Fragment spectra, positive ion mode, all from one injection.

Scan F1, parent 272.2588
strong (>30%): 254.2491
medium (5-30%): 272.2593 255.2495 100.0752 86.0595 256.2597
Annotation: Ion formula probably C16H34NO2+. A better scan would help confirm this. Retention 354 s.

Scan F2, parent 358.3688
strong (>30%): 358.3684 [C22H48NO2+ precursor]
medium (5-30%): 340.3571 [C22H46NO+ (H2O lost)] 106.0872 341.3618
weak (<5%): 88.0768 102.0935
Annotation: Ion formula probably C22H48NO2+. This spectrum alone may not be enough to confirm it. Confidence 0.68. Retention 466 s.

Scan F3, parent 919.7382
strong (>30%): 919.7386 [C57H100NaO7+ precursor]
medium (5-30%): 917.7227 319.2263 [C20H31O3+]
weak (<5%): 637.4812 639.4979 601.5189 638.4821 599.5002 619.5320 [C39H71O5+] 602.5236
Annotation: Ion formula probably C57H100NaO7+. Likely class: Glycerolipids. Confidence 0.90. Retention 572 s.

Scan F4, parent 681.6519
strong (>30%): 381.3854 [C24H49N2O+] 645.6322 [C42H81N2O2+ (2 H2O lost)] 646.6345
medium (5-30%): 382.3874 364.3595 647.6370 663.6429 [C42H83N2O3+ (H2O lost)] 365.3615
weak (<5%): 383.3932
Annotation: Tentatively CCCCCCC(O)CCCCCCCCCCC(=O)NCCCCCCNC(=O)CCCCCCCCCCC(O)CCCCCC or a related isomer (C42H84N2O4, [M+H]+). Likely class: Fatty Acyls. Confidence 0.51. Retention 579 s.
Structure candidates for C42H84N2O4 [M+H]+, most likely first: CCCCCCC(O)CCCCCCCCCCC(=O)NCCCCCCNC(=O)CCCCCCCCCCC(O)CCCCCC, p=0.51 | CCCCCCCCC(O)CCCCCCCCC(=O)NCCCCCCNC(=O)CCCCCCCCC(O)CCCCCCCC, p=0.04 | not listed, p=0.45

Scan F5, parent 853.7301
strong (>30%): 853.7304 [C55H97O6+ precursor] 597.4904 [C39H65O4+]
medium (5-30%): 598.4896 313.2729 [C19H37O3+] 615.5018 541.4641 [C36H61O3+] 261.2237 95.0842 305.9816 851.6887
Annotation: Ion formula probably C55H97O6+. Retention 595 s.

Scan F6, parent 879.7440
strong (>30%): 879.7448 [C57H99O6+ precursor] 597.4884 [C39H65O4+]
medium (5-30%): 598.4930 305.9828 599.5037 [C39H67O4+] 541.4580 339.2911
weak (<5%): 524.4571 [C36H60O2+•] 600.5062 247.2453
Annotation: Ion formula probably C57H99O6+. Retention 608 s.

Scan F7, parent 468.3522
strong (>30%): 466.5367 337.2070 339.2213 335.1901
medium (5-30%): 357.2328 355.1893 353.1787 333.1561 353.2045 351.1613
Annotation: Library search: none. No confident formula. Retention 618 s.

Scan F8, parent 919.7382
strong (>30%): 919.7365 [C57H100NaO7+ precursor]
medium (5-30%): 917.7280 319.2266 [C20H31O3+]
weak (<5%): 637.4813 639.4886 601.5266 599.5008 880.7516 261.2211 [C18H29O+] 638.4842
Annotation: Ion formula probably C57H100NaO7+. Likely class: Glycerolipids. A better scan would help confirm this. Confidence 0.88. Retention 628 s.

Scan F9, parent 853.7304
strong (>30%): 853.7290 [C55H97O6+ precursor] 597.4904 [C39H65O4+]
medium (5-30%): 598.4915 599.4985 313.2780 523.4469 541.4626 [C36H61O3+]
weak (<5%): 109.1001 [C8H13+] 615.4992 [C39H67O5+] 575.5046 [C37H67O4+]
Annotation: Ion formula probably C55H97O6+. Retention 634 s.

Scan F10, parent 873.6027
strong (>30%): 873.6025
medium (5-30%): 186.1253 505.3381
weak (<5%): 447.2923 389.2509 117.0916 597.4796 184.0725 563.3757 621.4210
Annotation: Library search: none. No confident formula. By mass alone: 117.0916 C6H13O2+. Retention 641 s.

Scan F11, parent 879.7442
strong (>30%): 879.7448 [C57H99O6+ precursor]
medium (5-30%): 597.4888 [C39H65O4+] 598.4907 599.5049 [C39H67O4+] 339.2894 [C21H39O3+] 523.4548
weak (<5%): 600.5094 [C39H68O4+•] 615.4974 [C39H67O5+] 601.5165 [C39H69O4+] 149.1336
Annotation: Ion formula probably C57H99O6+. Retention 642 s.

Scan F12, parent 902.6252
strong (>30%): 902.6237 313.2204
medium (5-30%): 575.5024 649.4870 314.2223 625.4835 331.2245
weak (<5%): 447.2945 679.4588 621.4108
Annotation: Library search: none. No confident formula. Retention 654 s.

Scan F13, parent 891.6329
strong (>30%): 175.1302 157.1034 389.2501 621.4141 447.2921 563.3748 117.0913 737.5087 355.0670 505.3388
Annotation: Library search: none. No confident formula. By mass alone: 117.0913 C6H13O2+. Retention 656 s.

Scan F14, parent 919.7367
strong (>30%): 919.7398 [C57H100NaO7+ precursor]
medium (5-30%): 917.7248 319.2231 [C18H32NaO3+] 601.5182 637.4840 [C41H65O5+] 602.5229 599.5046 [C39H67O4+]
weak (<5%): 597.4919 623.5030 639.4979
Annotation: Ion formula probably C57H100NaO7+. Likely class: Glycerolipids. Confidence 0.90. Retention 659 s.

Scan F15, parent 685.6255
strong (>30%): 386.3429 [C26H44NO+] 384.3277 [C26H42NO+] 387.3447
medium (5-30%): 403.3700 [C26H47N2O+] 401.3531 [C26H45N2O+] 667.6160 [C44H79N2O2+ (H2O lost)] 385.3301 105.0697 [C8H9+] 668.6193 355.3025
Annotation: Ion formula probably C44H81N2O3+. Confidence 0.59. Retention 664 s.
Structure candidates for C44H80N2O3 [M+H]+, most likely first: CCCCCCCCCCCCCCCCCC(=O)NCc1cccc(CNC(=O)CCCCCCCCCCC(O)CCCCCC)c1, p=0.26 | not listed, p=0.74

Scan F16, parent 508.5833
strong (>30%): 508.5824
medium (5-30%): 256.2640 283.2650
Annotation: Ion formula probably C35H74N+. A better scan would help confirm this. Retention 730 s.

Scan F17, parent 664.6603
strong (>30%): 664.6594 [C43H86NO3+ precursor] 300.2905 [C18H38NO2+]
medium (5-30%): 282.2807 301.2925
weak (<5%): 283.2747 264.2677 [C18H34N+] 646.6423 628.6390 [C43H82NO+ (2 H2O lost)]
Annotation: Ion formula C43H86NO3+; adduct and structure open. Likely class: Sphingolipids. Confidence 0.93. Retention 737 s.

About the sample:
Instrument: maXis
Method: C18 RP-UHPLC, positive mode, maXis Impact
Run type: blank
Project: GFOP - Food - Plate8 normalLQ
Accession: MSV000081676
